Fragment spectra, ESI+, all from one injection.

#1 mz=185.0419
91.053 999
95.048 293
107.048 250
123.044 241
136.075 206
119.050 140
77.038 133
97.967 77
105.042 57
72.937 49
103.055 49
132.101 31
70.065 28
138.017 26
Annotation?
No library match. Formula candidates: C12H9S+ (29% of fragment height). RT = 0.5 min

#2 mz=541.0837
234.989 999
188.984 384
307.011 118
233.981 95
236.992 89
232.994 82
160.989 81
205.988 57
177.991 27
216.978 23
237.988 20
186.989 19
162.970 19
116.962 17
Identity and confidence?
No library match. Formula candidates: C17H28NaO14P2+ (100% of fragment height). RT = 0.7 min

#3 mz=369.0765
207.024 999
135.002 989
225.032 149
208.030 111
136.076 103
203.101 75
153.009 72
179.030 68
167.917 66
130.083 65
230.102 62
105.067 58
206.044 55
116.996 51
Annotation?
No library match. No formula scored well. Neutral losses: C6H10O5 to 207.024. By mass alone: 136.076 C8H10NO+. RT = 0.7 min

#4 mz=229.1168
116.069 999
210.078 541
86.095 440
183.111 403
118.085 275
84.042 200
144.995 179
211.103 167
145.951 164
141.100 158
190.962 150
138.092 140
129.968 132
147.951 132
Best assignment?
Best ion formula, uncertain: C10H17N2O4+. RT = 1.0 min

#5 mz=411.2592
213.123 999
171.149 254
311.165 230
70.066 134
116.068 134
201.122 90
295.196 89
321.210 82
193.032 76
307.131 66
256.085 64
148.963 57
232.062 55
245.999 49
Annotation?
Likely CC(C)C(N)C(=O)NC(C(=O)N1CCCC1C(=O)N1CCCC1C(=O)O)C(C)C or a close isomer (C20H34N4O5, [M+H]+). RT = 1.8 min.
Chance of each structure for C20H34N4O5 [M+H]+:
  CC(C)C(N)C(=O)NC(C(=O)N1CCCC1C(=O)N1CCCC1C(=O)O)C(C)C 70%
  CC(C)C(N)C(=O)N1CCCC1C(=O)OC(=O)C1CCCN1C(=O)C(N)C(C)C 4%
  not listed 26%
Peak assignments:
  321.210: C13H29N4O5+ loss of C7H6
  295.196: C11H27N4O5+
  213.123: C10H17N2O3+
  201.122: C9H17N2O3+

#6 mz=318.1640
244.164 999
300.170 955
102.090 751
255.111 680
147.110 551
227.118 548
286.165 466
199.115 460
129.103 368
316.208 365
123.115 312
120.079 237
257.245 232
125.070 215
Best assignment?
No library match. No formula scored well. Neutral losses: C2H2O3 to 244.164. By mass alone: 129.103 C6H13N2O+. RT = 2.0 min

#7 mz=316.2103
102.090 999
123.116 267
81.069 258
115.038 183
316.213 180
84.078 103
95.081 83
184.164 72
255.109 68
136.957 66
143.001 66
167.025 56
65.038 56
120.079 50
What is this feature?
Likely formula C16H29NO5 ([M+H]+, ion C16H30NO5+). RT = 2.1 min.
Peak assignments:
  316.213: C16H30NO5+ precursor
  123.116: C9H15+
  115.038: C5H7O3+
  102.090: C5H12NO+
  81.069: C6H9+
  65.038: C5H5+

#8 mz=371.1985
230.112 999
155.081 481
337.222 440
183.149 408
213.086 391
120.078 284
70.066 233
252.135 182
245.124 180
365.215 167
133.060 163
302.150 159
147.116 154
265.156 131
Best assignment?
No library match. No formula scored well. By mass alone: 147.116 C11H15+. RT = 2.9 min

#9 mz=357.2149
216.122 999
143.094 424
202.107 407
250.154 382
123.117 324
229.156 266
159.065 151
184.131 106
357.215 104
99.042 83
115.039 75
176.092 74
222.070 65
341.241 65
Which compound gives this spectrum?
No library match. No formula scored well. By mass alone: 123.117 C9H15+, 115.039 C5H7O3+. RT = 3.2 min

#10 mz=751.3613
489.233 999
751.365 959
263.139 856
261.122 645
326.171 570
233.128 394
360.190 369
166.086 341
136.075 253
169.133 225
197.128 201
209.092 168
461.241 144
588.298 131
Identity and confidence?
Likely CC(C)C(NC(=O)C1CCCN1C(=O)C(N)Cc1ccc(O)cc1)C(=O)NC(CCC(=O)O)C(=O)N1CCCC1C(=O)NC(Cc1ccccc1)C(=O)O or a close isomer (C38H50N6O10, [M+H]+). RT = 3.2 min.
Chance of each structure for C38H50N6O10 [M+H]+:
  CC(C)C(NC(=O)C1CCCN1C(=O)C(N)Cc1ccc(O)cc1)C(=O)NC(CCC(=O)O)C(=O)N1CCCC1C(=O)NC(Cc1ccccc1)C(=O)O 78%
  not listed 22%
Peak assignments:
  751.365: C38H51N6O10+ precursor
  588.298: C29H42N5O8+
  461.241: C28H33N2O4+
  360.190: C19H26N3O4+
  263.139: C14H19N2O3+
  261.122: C14H17N2O3+
  233.128: C13H17N2O2+
  209.092: C10H13N2O3+
  197.128: C10H17N2O2+
  169.133: C9H17N2O+
  166.086: C9H12NO2+
  136.075: C8H10NO+

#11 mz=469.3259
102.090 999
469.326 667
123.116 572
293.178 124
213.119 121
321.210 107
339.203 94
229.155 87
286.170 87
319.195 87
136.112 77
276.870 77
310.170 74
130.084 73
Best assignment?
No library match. No formula scored well. By mass alone: 136.112 C9H14N+, 123.116 C9H15+. RT = 3.4 min

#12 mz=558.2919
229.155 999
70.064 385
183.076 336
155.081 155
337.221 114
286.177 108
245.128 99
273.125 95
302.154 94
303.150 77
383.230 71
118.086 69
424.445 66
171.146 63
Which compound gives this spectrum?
Likely formula C28H39N5O7 ([M+H]+, ion C28H40N5O7+). A better scan would help confirm this. RT = 3.7 min.
Peak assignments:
  383.230: C23H31N2O3+
  273.125: C20H17O+
  245.128: C14H17N2O2+
  229.155: C11H21N2O3+
  183.076: C8H11N2O3+
  155.081: C7H11N2O2+
  118.086: C5H12NO2+
  70.064: C4H8N+

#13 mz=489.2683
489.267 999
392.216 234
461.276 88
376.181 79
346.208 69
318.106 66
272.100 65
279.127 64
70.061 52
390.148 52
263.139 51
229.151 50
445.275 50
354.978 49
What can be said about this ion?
Best ion formula, uncertain: C23H38N4NaO6+. This ion alone may not settle the call. RT = 3.8 min.
Peak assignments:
  489.267: C23H38N4NaO6+ precursor
  445.275: C22H38N4NaO4+ loss of CO2
  390.148: C16H23N4NaO6+•
  376.181: C17H27N3NaO5+
  346.208: C17H29N3NaO3+
  229.151: C9H22N2NaO3+

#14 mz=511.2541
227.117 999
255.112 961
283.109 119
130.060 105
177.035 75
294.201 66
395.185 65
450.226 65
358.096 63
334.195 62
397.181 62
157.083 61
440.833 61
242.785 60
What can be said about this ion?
Best ion formula, uncertain: C27H35N4O6+. RT = 4.1 min.
Peak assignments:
  334.195: C14H28N3O6+
  255.112: C15H15N2O2+
  227.117: C14H15N2O+
  130.060: C4H8N3O2+

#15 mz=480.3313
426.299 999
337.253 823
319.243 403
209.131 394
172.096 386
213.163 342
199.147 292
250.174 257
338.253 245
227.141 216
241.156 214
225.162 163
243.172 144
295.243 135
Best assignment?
Likely Ala-CA, CC(NC(=O)CCC(C)C1CCC2C3C(O)CC4CC(O)CCC4(C)C3CC(O)C12C)C(=O)O or a close isomer (C27H45NO6, [M+H]+). RT = 4.9 min.
Chance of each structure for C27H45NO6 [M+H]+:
  Ala-CA, CC(NC(=O)CCC(C)C1CCC2C3C(O)CC4CC(O)CCC4(C)C3CC(O)C12C)C(=O)O 7%
  Cholylsarcosine, CC(CCC(=O)N(C)CC(=O)O)C1CCC2C3C(O)CC4CC(O)CCC4(C)C3CC(O)C12C 6%
  not listed 87%
Peak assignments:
  426.299: C27H40NO3+ loss of 3 H2O
  338.253: C16H36NO6+
  337.253: C24H33O+
  243.172: C17H23O+
  241.156: C17H21O+
  227.141: C16H19O+
  225.162: C17H21+
  213.163: C16H21+
  209.131: C16H17+
  199.147: C15H19+
  172.096: C8H14NO3+

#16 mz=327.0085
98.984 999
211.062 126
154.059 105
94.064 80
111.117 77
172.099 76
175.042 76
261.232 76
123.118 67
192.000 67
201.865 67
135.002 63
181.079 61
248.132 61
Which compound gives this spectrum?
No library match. No formula scored well. By mass alone: 111.117 C8H15+, 94.064 C6H8N+. RT = 5.6 min

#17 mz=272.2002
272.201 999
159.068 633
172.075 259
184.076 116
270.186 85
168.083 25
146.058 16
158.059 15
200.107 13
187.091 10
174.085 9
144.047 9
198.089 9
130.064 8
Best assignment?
Tentatively 2-Nonylquinolin-4(1h)-One, CCCCCCCCCc1cc(=O)c2ccccc2[nH]1 (C18H25NO, [M+H]+). RT = 6.0 min.
Chance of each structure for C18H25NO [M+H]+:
  2-Nonylquinolin-4(1h)-One, CCCCCCCCCc1cc(=O)c2ccccc2[nH]1 63%
  3-methyl-2-octyl-1H-quinolin-4-one, CCCCCCCCc1[nH]c2ccccc2c(=O)c1C 4%
  not listed 33%
Peak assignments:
  272.201: C18H26NO+ precursor
  172.075: C11H10NO+
  159.068: C10H9NO+•

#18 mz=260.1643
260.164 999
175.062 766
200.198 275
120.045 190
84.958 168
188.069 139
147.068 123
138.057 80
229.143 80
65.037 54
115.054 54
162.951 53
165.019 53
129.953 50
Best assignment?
Tentatively 2-heptyl-3-hydroxy-4(1H)-Quinolone, CCCCCCCc1nc2ccccc2c(O)c1O (C16H21NO2, [M+H]+). RT = 6.4 min.
Chance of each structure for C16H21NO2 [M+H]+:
  2-heptyl-3-hydroxy-4(1H)-Quinolone, CCCCCCCc1nc2ccccc2c(O)c1O 56%
  not listed 44%
Peak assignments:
  260.164: C16H22NO2+ precursor
  229.143: C15H19NO+•
  188.069: C11H10NO2+ loss of C5H12
  175.062: C10H9NO2+•
  147.068: C9H9NO+•
  115.054: C9H7+
  65.037: C5H5+

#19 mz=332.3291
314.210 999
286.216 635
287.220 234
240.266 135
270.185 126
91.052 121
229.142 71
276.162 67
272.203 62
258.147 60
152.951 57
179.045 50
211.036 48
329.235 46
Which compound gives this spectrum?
Best ion formula, uncertain: C23H42N+. A better scan would help confirm this. Some main peaks are unassigned, so the spectrum may be mixed. RT = 7.0 min

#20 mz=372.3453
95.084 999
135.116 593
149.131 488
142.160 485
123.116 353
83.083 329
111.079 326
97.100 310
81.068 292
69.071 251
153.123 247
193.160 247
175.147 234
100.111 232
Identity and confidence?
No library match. No formula scored well. By mass alone: 149.131 C11H17+, 135.116 C10H15+, 123.116 C9H15+, 100.111 C6H14N+, 97.100 C7H13+. RT = 7.1 min

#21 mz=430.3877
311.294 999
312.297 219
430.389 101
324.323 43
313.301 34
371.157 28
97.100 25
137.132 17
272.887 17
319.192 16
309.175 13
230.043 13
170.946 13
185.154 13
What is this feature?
[M]+ of C25H52NO4; a weak lead is bis(2-hydroxyethyl)-methyl-(2-octadecanoyloxyethyl)azanium, CCCCCCCCCCCCCCCCCC(=O)OCC[N+](C)(CCO)CCO or something close to it. RT = 7.3 min.
Chance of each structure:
  bis(2-hydroxyethyl)-methyl-(2-octadecanoyloxyethyl)azanium, CCCCCCCCCCCCCCCCCC(=O)OCC[N+](C)(CCO)CCO as [M]+ 61%
  2-(2-prop-2-enoxyethoxy)ethyl octadecanoate, C=CCOCCOCCOC(=O)CCCCCCCCCCCCCCCCC as [M+NH4]+ 4%
  2-[2-[2-(methylamino)ethoxy]ethoxy]ethyl octadecanoate, CCCCCCCCCCCCCCCCCC(=O)OCCOCCOCCNC as [M+H]+ 3%
  not listed 32%
Peak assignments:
  430.389: C25H52NO4+ precursor
  324.323: C21H42NO+
  311.294: C20H39O2+

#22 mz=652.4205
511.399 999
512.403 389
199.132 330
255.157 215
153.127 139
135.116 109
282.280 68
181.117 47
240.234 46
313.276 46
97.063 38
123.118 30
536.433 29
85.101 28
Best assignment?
A weak lead: PE 27:1;O2, C32H62NO10P, [M+H]+. RT = 7.6 min.
Peak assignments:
  511.399: C30H55O6+
  255.157: C14H23O4+
  199.132: C11H19O3+
  153.127: C10H17O+
  135.116: C10H15+

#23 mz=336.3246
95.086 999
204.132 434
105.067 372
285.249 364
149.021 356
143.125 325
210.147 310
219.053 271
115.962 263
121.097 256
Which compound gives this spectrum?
Best ion formula, uncertain: C22H42NO+. This ion alone may not settle the call. Some main peaks are unassigned, so the spectrum may be mixed. RT = 8.7 min

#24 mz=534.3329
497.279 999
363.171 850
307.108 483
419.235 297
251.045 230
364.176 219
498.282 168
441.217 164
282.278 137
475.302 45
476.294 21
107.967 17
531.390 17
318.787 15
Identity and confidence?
The ion is C30H49NO5P+. RT = 9.4 min.
Peak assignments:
  363.171: C20H28O4P+
  307.108: C16H20O4P+
  282.278: C18H36NO+
  251.045: C12H12O4P+

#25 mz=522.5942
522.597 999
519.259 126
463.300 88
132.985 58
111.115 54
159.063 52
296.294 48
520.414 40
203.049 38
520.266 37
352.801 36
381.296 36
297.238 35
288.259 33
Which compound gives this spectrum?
Best ion formula, uncertain: C36H76N+. A better scan would help confirm this. RT = 9.7 min

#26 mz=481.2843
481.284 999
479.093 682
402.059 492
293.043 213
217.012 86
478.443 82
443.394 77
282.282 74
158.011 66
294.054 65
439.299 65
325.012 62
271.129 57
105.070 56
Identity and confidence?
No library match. No formula scored well. By mass alone: 105.070 C8H9+. RT = 10.2 min

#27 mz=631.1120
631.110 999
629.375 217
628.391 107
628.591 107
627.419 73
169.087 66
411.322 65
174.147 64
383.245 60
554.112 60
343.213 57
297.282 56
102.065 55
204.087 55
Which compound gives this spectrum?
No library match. No formula scored well. By mass alone: 102.065 C3H8N3O+. RT = 10.5 min

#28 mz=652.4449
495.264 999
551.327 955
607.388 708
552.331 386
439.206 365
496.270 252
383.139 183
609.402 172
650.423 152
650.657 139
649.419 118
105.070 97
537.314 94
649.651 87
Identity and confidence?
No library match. No formula scored well. Neutral losses: C2H7N to 607.388. By mass alone: 105.070 C8H9+. RT = 11.8 min

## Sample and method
Mass spectrometer: impact
Medium: SCFM1
Time: 72 h
Run type: medium control
Dataset: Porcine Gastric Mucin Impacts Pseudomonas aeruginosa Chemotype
Tags: mucin, porcine gastric mucin, artificial sputum medium, ASM
